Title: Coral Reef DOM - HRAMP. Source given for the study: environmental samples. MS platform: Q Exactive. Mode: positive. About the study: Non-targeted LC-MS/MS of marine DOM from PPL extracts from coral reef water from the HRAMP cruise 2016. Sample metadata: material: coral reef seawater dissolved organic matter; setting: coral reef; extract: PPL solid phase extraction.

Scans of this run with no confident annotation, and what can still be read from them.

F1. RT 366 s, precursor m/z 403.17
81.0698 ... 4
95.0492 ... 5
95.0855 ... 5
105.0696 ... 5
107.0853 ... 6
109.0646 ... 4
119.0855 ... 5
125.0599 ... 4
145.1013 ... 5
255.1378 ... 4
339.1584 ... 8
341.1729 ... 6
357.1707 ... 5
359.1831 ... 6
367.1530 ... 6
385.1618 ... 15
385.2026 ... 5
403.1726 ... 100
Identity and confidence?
Fragments with one fitting formula: 145.1013 C11H13+, 119.0855 C9H11+, 107.0853 C8H11+, 105.0696 C8H9+, 95.0855 C7H11+.

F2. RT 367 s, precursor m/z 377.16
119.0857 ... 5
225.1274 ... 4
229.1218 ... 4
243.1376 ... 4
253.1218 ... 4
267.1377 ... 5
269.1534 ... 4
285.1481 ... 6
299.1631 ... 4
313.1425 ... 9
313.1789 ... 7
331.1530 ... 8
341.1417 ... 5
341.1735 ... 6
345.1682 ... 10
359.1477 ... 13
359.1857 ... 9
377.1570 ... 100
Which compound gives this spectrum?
Fragments with one fitting formula: 119.0857 C9H11+.

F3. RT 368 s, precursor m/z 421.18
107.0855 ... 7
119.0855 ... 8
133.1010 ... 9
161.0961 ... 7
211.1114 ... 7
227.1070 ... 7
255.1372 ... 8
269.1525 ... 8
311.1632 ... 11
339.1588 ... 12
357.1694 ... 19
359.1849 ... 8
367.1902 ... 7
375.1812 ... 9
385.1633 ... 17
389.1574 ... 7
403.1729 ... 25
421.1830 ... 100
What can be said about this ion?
Fragments with one fitting formula: 133.1010 C10H13+, 119.0855 C9H11+, 107.0855 C8H11+.

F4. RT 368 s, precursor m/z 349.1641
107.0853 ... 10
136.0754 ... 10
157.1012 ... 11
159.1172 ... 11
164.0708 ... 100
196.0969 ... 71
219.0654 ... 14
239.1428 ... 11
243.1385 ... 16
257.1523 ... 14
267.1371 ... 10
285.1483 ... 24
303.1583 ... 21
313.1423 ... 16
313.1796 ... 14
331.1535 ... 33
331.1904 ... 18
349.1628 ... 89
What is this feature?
Fragments with one fitting formula: 159.1172 C12H15+, 157.1012 C12H13+, 107.0853 C8H11+.

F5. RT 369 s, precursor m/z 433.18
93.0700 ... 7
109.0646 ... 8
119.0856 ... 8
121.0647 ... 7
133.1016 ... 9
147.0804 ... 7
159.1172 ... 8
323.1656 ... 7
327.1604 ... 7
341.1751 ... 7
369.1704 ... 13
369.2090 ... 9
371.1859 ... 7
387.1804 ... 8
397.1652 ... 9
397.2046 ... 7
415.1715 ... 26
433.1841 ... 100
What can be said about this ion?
Fragments with one fitting formula: 159.1172 C12H15+, 133.1016 C10H13+, 119.0856 C9H11+, 93.0700 C7H9+.

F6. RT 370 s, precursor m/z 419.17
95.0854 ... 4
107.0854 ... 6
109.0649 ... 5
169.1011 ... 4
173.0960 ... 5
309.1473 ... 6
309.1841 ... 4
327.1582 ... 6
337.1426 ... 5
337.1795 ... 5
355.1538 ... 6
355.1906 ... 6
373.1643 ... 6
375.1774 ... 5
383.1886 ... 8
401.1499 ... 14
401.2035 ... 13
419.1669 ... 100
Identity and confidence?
Fragments with one fitting formula: 169.1011 C13H13+, 109.0649 C7H9O+, 107.0854 C8H11+, 95.0854 C7H11+.

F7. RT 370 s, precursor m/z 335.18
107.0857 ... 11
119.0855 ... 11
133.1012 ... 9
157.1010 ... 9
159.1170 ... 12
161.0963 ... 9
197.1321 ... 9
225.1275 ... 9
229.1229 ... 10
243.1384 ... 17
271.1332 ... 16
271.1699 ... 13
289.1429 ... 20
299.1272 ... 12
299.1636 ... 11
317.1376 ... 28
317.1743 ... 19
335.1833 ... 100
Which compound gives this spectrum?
Probably not a sample metabolite as such: calcium adduct ion, CaC14H33NO3S+. Confidence 0.58.

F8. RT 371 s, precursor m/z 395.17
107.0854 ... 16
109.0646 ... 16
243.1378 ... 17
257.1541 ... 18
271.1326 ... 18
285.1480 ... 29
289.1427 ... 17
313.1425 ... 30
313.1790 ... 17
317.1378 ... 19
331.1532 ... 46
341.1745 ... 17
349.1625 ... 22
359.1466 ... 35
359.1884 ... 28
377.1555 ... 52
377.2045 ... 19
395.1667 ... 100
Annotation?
Fragments with one fitting formula: 107.0854 C8H11+.

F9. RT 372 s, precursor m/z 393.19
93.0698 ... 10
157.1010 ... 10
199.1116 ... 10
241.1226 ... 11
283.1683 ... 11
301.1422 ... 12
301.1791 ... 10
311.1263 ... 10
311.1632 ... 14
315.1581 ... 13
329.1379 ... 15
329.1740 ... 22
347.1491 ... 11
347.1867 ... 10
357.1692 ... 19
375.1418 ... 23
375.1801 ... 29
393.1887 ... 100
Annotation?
Fragments with one fitting formula: 157.1010 C12H13+, 93.0698 C7H9+.

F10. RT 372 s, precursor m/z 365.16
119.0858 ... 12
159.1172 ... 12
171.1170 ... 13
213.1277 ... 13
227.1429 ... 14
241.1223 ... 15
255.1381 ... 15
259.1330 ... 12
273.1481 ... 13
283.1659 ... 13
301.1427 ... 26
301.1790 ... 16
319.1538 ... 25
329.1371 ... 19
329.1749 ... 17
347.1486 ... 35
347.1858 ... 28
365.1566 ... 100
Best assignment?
Fragments with one fitting formula: 171.1170 C13H15+, 159.1172 C12H15+, 119.0858 C9H11+.

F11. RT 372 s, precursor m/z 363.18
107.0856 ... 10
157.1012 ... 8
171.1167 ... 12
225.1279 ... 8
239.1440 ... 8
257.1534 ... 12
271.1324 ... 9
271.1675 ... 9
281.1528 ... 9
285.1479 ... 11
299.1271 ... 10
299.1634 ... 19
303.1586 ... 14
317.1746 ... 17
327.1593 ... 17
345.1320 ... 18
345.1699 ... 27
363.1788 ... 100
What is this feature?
Fragments with one fitting formula: 171.1167 C13H15+, 157.1012 C12H13+, 107.0856 C8H11+.

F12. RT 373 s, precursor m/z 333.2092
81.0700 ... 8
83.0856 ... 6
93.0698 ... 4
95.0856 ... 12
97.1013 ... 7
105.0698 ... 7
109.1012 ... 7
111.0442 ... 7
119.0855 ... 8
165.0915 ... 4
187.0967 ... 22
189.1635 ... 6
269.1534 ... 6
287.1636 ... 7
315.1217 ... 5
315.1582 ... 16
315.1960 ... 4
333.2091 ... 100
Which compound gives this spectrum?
Fragments with one fitting formula: 119.0855 C9H11+, 111.0442 C6H7O2+, 109.1012 C8H13+, 95.0856 C7H11+, 81.0700 C6H9+.

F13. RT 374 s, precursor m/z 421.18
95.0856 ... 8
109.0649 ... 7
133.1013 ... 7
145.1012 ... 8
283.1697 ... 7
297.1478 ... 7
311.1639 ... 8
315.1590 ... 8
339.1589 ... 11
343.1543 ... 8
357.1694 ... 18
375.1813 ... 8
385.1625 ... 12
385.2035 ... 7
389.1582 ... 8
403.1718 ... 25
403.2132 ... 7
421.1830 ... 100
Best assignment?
Fragments with one fitting formula: 145.1012 C11H13+, 133.1013 C10H13+, 109.0649 C7H9O+, 95.0856 C7H11+.

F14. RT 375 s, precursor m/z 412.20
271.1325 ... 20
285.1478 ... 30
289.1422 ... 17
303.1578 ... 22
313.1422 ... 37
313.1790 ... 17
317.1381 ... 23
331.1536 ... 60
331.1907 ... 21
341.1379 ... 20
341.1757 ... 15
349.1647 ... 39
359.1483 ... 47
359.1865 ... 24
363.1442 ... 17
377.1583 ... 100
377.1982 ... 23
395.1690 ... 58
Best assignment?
Unknown.

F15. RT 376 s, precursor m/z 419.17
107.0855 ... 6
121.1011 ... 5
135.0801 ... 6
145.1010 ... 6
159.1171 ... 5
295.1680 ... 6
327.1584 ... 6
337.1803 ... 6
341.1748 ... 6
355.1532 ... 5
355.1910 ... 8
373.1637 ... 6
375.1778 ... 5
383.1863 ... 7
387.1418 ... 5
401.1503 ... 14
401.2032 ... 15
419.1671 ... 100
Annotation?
Fragments with one fitting formula: 159.1171 C12H15+, 145.1010 C11H13+, 121.1011 C9H13+, 107.0855 C8H11+.

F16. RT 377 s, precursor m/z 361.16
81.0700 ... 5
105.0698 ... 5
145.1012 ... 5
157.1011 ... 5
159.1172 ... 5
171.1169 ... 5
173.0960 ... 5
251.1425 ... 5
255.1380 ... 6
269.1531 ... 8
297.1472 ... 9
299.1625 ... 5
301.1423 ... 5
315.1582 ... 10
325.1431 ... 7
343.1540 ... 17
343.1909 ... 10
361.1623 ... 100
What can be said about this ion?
Probably not a sample metabolite as such: calcium adduct ion, CaC15H31NO4S+. Confidence 0.56.

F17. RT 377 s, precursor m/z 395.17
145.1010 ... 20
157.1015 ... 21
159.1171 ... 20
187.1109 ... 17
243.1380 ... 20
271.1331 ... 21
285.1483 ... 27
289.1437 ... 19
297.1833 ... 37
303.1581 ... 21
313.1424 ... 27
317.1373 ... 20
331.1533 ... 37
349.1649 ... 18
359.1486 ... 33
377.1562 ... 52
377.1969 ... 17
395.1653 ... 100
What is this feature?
Fragments with one fitting formula: 159.1171 C12H15+, 157.1015 C12H13+, 145.1010 C11H13+.

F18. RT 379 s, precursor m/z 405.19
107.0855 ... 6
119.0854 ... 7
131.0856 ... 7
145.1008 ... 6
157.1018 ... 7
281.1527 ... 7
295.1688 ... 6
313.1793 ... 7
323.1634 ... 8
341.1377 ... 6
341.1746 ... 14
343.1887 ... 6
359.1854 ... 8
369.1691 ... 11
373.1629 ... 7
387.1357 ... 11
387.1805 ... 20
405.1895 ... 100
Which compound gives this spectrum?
Fragments with one fitting formula: 157.1018 C12H13+, 145.1008 C11H13+, 131.0856 C10H11+, 119.0854 C9H11+, 107.0855 C8H11+.

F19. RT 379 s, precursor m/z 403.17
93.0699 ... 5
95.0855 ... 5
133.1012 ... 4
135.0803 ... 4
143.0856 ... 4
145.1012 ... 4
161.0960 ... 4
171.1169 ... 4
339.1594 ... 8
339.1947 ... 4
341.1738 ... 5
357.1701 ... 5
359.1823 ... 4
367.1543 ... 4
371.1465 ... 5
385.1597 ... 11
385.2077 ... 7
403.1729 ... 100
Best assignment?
Fragments with one fitting formula: 171.1169 C13H15+, 145.1012 C11H13+, 133.1012 C10H13+, 95.0855 C7H11+, 93.0699 C7H9+.

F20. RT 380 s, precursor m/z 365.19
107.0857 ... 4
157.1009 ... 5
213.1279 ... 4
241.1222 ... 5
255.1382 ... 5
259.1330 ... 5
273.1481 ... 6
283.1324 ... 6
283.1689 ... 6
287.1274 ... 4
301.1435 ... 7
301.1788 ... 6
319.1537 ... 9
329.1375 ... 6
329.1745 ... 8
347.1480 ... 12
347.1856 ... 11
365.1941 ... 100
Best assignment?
Fragments with one fitting formula: 157.1009 C12H13+, 107.0857 C8H11+.

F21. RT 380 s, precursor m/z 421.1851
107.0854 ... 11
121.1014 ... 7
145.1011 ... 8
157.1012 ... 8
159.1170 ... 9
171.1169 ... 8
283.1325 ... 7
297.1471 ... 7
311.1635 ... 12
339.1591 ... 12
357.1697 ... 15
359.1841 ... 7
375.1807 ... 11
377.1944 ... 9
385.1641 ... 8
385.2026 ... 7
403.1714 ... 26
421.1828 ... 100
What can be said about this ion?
Fragments with one fitting formula: 171.1169 C13H15+, 159.1170 C12H15+, 157.1012 C12H13+, 145.1011 C11H13+, 107.0854 C8H11+.

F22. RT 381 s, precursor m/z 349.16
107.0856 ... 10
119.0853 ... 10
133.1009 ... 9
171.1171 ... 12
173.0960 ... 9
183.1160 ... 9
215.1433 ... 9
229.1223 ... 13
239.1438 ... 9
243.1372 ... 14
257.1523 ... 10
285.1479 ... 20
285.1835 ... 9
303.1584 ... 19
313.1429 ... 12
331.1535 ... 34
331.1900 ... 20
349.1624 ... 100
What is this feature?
Probably not a sample metabolite as such: calcium adduct ion, CaC14H31NO4S+. Confidence 0.56.

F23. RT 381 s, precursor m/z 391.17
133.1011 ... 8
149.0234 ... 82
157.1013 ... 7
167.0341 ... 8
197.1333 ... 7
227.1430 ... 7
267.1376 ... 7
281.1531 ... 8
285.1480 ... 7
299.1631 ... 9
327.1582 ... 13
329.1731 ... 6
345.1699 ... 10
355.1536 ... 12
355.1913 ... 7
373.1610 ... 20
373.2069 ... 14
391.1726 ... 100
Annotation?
Probably not a sample metabolite as such: calcium adduct ion, CaC16H33NO5S+. Confidence 0.53.

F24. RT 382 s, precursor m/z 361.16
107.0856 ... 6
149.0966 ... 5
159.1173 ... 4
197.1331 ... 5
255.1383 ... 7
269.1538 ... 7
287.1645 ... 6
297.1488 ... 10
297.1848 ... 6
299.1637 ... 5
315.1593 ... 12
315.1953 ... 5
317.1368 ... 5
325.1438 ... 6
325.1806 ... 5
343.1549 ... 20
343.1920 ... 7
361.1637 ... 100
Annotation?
Fragments with one fitting formula: 159.1173 C12H15+, 149.0966 C10H13O+, 107.0856 C8H11+.

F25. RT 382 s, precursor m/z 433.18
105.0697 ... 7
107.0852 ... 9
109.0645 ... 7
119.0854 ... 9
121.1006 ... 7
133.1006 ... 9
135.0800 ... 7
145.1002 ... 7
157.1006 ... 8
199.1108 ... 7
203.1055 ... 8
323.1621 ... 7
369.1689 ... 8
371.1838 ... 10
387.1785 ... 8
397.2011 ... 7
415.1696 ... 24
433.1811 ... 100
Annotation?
Fragments with one fitting formula: 157.1006 C12H13+, 133.1006 C10H13+, 121.1006 C9H13+, 119.0854 C9H11+, 107.0852 C8H11+.
